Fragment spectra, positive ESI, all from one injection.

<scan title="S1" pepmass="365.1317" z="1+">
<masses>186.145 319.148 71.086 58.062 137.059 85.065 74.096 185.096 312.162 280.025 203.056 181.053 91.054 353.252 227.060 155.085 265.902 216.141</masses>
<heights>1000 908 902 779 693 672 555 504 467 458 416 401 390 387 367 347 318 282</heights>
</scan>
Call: Fragments with one fitting formula: 155.085 C12H11+, 91.054 C7H7+, 74.096 C4H12N+. Often a marker: 91.054 (benzyl or tropylium); isomers are possible. Formula: undetermined. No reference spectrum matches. RT = 1191 s

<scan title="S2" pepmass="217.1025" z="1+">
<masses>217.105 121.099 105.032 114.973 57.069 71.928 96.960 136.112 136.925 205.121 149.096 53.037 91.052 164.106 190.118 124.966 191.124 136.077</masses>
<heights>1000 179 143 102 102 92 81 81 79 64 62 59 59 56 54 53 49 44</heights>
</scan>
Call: Fragments with one fitting formula: 136.112 C9H14N+. Formula: undetermined. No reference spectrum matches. RT = 1194 s

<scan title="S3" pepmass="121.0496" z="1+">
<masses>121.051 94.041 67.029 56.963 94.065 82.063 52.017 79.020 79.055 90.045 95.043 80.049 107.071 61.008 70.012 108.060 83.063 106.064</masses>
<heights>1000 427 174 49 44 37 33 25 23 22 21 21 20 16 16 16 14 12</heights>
<annotation>"C5H5N4+ (precursor)" "C4H4N3+" "C3H3N2+" "" "" "" "" "" "" "" "" "" "" "" "" "" "" ""</annotation>
</scan>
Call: Ion C5H5N4+, likely [M+H]+ of C5H4N4; structure open. A better scan would help confirm this. RT = 1197 s.
Structure candidates for C5H4N4 [M+H]+, most likely first: Purine, c1ncc2nc[nH]c2n1 (0.37); 4-aminopyrimidine-5-carbonitrile, N#Cc1cncnc1N (0.08); N=C1N=Cc2[nH]cnc21 (in silico) (0.06); 1H-pyrrolo[2,3-d]imidazol-5-imine, N=C1C=c2[nH]cnc2=N1 (0.06); 1,5-dihydropyrazole-4,4-dicarbonitrile, N#CC1(C#N)C=NNC1 (0.03); none of these (0.40)

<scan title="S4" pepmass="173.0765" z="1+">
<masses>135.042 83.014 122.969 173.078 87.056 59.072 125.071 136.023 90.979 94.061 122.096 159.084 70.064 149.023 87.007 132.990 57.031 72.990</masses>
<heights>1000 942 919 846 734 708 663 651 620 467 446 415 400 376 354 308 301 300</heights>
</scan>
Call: Fragments with one fitting formula: 87.056 C3H7N2O+. Formula: undetermined. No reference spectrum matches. RT = 1207 s

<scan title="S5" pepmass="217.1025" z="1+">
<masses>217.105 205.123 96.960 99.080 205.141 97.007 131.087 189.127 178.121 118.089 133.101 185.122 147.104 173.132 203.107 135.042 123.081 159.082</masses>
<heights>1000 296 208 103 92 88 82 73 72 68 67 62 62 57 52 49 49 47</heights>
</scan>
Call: Fragments with one fitting formula: 123.081 C8H11O+. Formula: undetermined. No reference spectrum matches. RT = 1227 s

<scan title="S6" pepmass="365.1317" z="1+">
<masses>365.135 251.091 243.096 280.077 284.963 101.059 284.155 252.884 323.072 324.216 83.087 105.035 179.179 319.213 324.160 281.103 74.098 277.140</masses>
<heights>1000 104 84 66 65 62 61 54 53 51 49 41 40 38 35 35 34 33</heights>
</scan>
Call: Tentative composition C20H22NaO5+. A better scan would help confirm this. RT = 1227 s

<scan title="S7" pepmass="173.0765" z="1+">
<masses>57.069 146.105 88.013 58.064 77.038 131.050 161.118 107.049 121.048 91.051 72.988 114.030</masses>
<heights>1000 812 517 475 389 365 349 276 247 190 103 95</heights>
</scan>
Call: Fragments with one fitting formula: 57.069 C4H9+. Formula: undetermined. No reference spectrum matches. RT = 1230 s

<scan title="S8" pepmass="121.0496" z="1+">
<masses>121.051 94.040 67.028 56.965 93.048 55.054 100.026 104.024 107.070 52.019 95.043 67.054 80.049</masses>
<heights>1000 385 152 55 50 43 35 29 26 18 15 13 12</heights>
<annotation>"C5H5N4+ (precursor)" "C4H4N3+" "C3H3N2+" "" "" "" "" "" "" "C3H2N+" "" "" ""</annotation>
</scan>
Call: Ion C5H5N4+, likely [M+H]+ of C5H4N4; structure open. A better scan would help confirm this. RT = 1232 s.
Structure candidates for C5H4N4 [M+H]+, most likely first: Purine, c1ncc2nc[nH]c2n1 (0.39); 2-(1H-azirin-2-yl)-1,3,5-triazine, C1=C(c2ncncn2)N1 (0.19); 1H-pyrrolo[2,3-d]imidazol-5-imine, N=C1C=c2[nH]cnc2=N1 (0.05); none of these (0.37)

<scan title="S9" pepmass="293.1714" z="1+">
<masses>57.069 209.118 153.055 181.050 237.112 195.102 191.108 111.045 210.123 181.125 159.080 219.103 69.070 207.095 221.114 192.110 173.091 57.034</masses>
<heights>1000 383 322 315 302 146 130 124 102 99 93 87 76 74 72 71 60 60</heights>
<annotation>"C4H9+" "C12H17O3+" "C8H9O3+" "C9H9O4+" "C13H17O4+" "C11H15O3+" "" "C6H7O2+" "" "" "C11H11O+" "" "C5H9+" "" "" "" "" "C3H5O+"</annotation>
</scan>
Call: Tentative composition C17H25O4+. A better scan would help confirm this. RT = 1232 s

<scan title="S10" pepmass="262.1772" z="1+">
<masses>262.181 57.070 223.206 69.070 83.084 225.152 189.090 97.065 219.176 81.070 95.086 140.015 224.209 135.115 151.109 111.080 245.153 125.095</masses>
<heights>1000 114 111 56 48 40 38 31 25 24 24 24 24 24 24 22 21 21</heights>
<annotation>"C16H24NO2+ (precursor)" "C4H9+" "" "C5H9+" "" "C16H19N+•" "C12H13O2+" "C6H9O+" "" "C6H9+" "C7H11+" "" "" "" "" "C7H11O+" "C16H21O2+" ""</annotation>
</scan>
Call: Tentative composition C16H24NO2+. RT = 1233 s

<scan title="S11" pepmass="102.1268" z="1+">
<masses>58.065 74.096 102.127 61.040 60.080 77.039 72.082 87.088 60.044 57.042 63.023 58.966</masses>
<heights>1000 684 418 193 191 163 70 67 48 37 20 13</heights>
<annotation>"C3H8N+" "C4H12N+" "C6H16N+ (precursor)" "" "C3H10N+" "" "C4H10N+" "" "" "" "" ""</annotation>
</scan>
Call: Tentatively Triethylamine, CCN(CC)CC (C6H15N, [M+H]+). Class: Organonitrogen compounds. RT = 1235 s.
Structure candidates for C6H15N [M+H]+, most likely first: Triethylamine, CCN(CC)CC (0.63); none of these (0.37)

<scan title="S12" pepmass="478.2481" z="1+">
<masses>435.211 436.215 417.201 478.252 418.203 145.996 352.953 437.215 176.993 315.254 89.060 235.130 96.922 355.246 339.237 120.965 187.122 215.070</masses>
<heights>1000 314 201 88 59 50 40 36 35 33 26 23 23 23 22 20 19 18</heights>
<annotation>"C18H37NaO8P+" "" "C18H35NaO7P+" "C20H42NNaO8P+ (precursor)" "" "" "" "" "" "" "" "" "" "" "" "" "" ""</annotation>
</scan>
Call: Tentatively the lipid LPE 15:0;O (C20H42NO8P, [M+Na]+). RT = 1243 s

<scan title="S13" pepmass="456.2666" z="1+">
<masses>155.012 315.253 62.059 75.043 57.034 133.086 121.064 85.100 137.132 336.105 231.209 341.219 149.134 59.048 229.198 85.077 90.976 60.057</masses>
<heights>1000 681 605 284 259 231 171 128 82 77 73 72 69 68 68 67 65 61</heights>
<annotation>"" "C18H35O4+" "C2H8NO+" "" "C3H5O+" "C6H13O3+" "C8H9O+" "" "C10H17+" "" "" "" "" "C3H7O+" "" "" "" ""</annotation>
</scan>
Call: Tentatively the lipid LPE 15:0;O (C20H42NO8P, [M+H]+). Another ion of the same compound would help confirm this. RT = 1245 s

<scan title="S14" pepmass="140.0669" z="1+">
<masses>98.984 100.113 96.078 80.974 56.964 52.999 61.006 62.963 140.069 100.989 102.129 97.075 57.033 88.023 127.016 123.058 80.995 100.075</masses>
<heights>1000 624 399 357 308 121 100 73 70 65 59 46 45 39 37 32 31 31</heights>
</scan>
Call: Tentative composition C5H11NNaO2+. This spectrum alone may not be enough to confirm it. Much of the strong signal is not assigned to this ion. RT = 1248 s

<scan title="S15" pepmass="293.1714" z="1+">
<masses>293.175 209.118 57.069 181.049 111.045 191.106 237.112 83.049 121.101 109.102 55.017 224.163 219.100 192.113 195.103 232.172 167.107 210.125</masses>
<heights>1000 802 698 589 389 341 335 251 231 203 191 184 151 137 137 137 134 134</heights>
<annotation>"C17H25O4+ (precursor)" "C12H17O3+" "C4H9+" "" "C6H7O2+" "C12H15O2+" "C13H17O4+" "C5H7O+" "C9H13+" "C8H13+" "" "" "" "" "C11H15O3+" "" "C10H15O2+" "C12H18O3+•"</annotation>
</scan>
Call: Tentative composition C17H25O4+. A better scan would help confirm this. RT = 1260 s

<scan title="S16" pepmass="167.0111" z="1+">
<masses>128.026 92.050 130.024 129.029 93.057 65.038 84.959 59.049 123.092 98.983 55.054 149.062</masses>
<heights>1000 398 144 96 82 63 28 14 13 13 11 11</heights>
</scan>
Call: Formula: undetermined. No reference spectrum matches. RT = 1260 s

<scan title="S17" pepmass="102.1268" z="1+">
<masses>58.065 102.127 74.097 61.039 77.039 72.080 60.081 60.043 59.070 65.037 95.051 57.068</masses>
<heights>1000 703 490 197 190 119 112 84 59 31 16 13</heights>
<annotation>"C3H8N+" "C6H16N+ (precursor)" "C4H12N+" "" "" "C4H10N+" "C3H10N+" "" "" "" "" ""</annotation>
</scan>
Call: Tentatively Triethylamine, CCN(CC)CC (C6H15N, [M+H]+). Class: Organonitrogen compounds. RT = 1266 s.
Structure candidates for C6H15N [M+H]+, most likely first: Triethylamine, CCN(CC)CC (0.63); none of these (0.37)

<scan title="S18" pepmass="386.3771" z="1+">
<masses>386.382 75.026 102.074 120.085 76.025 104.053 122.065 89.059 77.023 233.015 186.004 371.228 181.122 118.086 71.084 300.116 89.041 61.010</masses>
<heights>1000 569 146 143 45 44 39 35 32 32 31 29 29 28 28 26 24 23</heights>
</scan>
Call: Fragments with one fitting formula: 89.059 C4H9O2+, 77.023 C2H5O3+. Formula: undetermined. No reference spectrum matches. RT = 1268 s

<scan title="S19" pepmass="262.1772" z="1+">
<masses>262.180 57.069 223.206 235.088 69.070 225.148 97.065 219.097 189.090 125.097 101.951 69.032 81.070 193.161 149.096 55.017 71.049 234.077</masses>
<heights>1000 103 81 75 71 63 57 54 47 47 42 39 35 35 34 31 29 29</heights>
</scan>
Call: Tentative composition C16H24NO2+. RT = 1270 s

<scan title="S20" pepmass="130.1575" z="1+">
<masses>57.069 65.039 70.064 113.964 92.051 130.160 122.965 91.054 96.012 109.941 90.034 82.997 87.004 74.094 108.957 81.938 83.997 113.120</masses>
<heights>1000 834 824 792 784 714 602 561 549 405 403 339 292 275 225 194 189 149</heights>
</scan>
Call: Tentative composition C8H20N+. Much of the strong signal is not assigned to this ion. RT = 1271 s

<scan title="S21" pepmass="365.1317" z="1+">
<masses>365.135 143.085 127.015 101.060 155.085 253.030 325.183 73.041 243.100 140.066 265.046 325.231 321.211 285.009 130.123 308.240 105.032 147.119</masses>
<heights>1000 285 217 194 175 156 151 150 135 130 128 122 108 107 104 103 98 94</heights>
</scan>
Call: Tentative composition C20H22NaO5+. A better scan would help confirm this. RT = 1281 s

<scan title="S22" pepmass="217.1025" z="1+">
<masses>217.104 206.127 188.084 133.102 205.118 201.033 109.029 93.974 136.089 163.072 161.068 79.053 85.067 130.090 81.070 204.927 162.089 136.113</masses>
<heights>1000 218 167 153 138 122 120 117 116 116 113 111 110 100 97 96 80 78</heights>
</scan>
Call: Precursor loses 3 H2O to 163.072. Fragments with one fitting formula: 81.070 C6H9+. Formula: undetermined. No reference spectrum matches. RT = 1284 s

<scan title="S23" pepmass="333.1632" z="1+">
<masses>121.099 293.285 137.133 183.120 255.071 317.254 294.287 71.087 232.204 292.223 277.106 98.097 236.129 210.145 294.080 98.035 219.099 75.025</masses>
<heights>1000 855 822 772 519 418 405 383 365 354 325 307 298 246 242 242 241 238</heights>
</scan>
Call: Tentative composition C17H26NaO5+. A better scan would help confirm this. RT = 1286 s

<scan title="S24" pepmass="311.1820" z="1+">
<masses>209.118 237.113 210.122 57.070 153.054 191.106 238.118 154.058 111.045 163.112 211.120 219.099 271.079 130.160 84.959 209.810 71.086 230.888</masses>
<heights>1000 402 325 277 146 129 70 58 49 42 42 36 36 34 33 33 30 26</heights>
<annotation>"C12H17O3+" "C13H17O4+" "" "C4H9+" "" "" "" "" "C6H7O2+" "C11H15O+" "" "" "" "" "" "" "" ""</annotation>
</scan>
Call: Tentative composition C17H27O5+. Another ion of the same compound would help confirm this. RT = 1288 s

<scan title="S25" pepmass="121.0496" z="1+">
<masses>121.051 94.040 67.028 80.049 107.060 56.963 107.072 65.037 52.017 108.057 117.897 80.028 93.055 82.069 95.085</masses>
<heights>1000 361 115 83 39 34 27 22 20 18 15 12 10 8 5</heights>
<annotation>"C5H5N4+ (precursor)" "C4H4N3+" "C3H3N2+" "" "" "" "" "" "" "" "" "" "" "" ""</annotation>
</scan>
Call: Tentatively Purine, c1ncc2nc[nH]c2n1 (C5H4N4, [M+H]+). A better scan would help confirm this. RT = 1290 s.
Structure candidates for C5H4N4 [M+H]+, most likely first: Purine, c1ncc2nc[nH]c2n1 (0.67); 2-(1H-azirin-2-yl)-1,3,5-triazine, C1=C(c2ncncn2)N1 (0.05); 1H-pyrrolo[2,3-d]imidazol-5-imine, N=C1C=c2[nH]cnc2=N1 (0.05); 2,4,7,8-tetrazabicyclo[4.2.1]nona-1(8),2,4,6(9)-tetraene, C1=NC=Nc2cc1[nH]n2 (0.03); none of these (0.20)

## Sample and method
Sample origin: Streptomyces sp.
Run details: material: mycelium; strain: CBMAI 2043; medium: GYM
Data set: Endophytic Streptomyces sp. CBMAI 2043
Tags: Streptomyces, endophytic, Citrus
